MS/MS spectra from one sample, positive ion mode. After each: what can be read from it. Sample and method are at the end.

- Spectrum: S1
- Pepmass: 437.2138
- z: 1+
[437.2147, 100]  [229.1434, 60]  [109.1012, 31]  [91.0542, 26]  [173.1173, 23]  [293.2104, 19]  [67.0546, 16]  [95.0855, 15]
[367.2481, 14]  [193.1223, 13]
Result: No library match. Formula candidates: C21H34NaO8+ (91% of fragment height). Fragments with one fitting formula: 109.1012 C8H13+, 95.0855 C7H11+, 91.0542 C7H7+, 67.0546 C5H7+. Eluted at 3.5 min.

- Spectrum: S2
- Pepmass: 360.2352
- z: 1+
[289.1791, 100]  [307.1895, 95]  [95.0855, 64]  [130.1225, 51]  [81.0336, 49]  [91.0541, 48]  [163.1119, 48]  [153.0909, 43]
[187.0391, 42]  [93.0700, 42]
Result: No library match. No formula scored well. Fragments with one fitting formula: 163.1119 C11H15O+, 95.0855 C7H11+, 93.0700 C7H9+, 91.0541 C7H7+, 81.0336 C5H5O+. Eluted at 3.5 min.

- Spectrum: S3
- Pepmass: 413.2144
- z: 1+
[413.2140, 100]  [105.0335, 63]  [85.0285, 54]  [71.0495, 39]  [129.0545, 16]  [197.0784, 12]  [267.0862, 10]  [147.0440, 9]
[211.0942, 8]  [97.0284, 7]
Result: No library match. Formula candidates: C19H34NaO8+ (92% of fragment height). Fragments with one fitting formula: 85.0285 C4H5O2+, 71.0495 C4H7O+. Eluted at 3.5 min.

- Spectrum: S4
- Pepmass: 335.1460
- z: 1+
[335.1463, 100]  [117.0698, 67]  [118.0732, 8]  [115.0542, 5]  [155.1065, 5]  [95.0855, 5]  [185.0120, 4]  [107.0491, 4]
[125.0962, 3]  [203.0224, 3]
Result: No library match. No formula scored well. Fragments with one fitting formula: 125.0962 C8H13O+, 117.0698 C9H9+, 115.0542 C9H7+, 95.0855 C7H11+. Eluted at 3.5 min.

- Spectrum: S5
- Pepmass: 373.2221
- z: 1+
[107.0491, 100](C7H7O+)  [83.0856, 61](C6H11+)  [125.0960, 33](C8H13O+)  [97.1012, 32](C7H13+)  [111.0804, 26](C7H11O+)  [55.0547, 23](C4H7+)  [175.0966, 23](C8H15O4+)  [355.2631, 21]
[373.2220, 18](C19H33O7+ (precursor))  [105.0335, 18](C7H5O+)
Result: Ion formula probably C19H33O7+. Eluted at 3.5 min.

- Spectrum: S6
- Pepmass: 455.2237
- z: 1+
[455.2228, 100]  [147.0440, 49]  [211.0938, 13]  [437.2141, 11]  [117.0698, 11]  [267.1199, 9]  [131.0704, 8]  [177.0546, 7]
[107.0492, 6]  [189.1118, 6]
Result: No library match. Formula candidates: C21H36NaO9+ (92% of fragment height). Precursor loses H2O to 437.2141. Fragments with one fitting formula: 131.0704 C6H11O3+, 117.0698 C9H9+, 107.0492 C7H7O+. Eluted at 3.5 min.

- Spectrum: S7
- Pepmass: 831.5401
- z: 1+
[427.2665, 100]  [428.2701, 20]  [117.0699, 13](C9H9+)  [105.0335, 9](C7H5O+)  [107.0491, 6](C7H7O+)  [147.0439, 2]  [425.2525, 2]  [213.0910, 2]
[267.0865, 2]  [426.2557, 2]
Result: A weak lead: MG 18:1;O3, C21H40O7, [2M+Na]+. This ion alone may not settle the call. Eluted at 3.5 min.

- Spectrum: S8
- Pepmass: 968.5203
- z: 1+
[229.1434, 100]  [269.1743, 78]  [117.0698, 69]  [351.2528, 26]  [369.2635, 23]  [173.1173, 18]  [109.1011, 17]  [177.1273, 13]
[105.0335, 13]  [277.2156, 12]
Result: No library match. No formula scored well. Fragments with one fitting formula: 117.0698 C9H9+, 109.1011 C8H13+. Eluted at 3.6 min.

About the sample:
Species: Mus musculus
Acquired on: Q Exactive
Preparation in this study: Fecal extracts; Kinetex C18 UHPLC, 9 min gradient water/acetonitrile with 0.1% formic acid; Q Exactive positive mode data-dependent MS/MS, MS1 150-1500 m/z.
Run details: material: feces; strain: C57BL/6N; method: C18 UHPLC, Q Exactive, positive mode
Study: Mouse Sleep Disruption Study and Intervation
Keywords: Sleep Disruption
Accession: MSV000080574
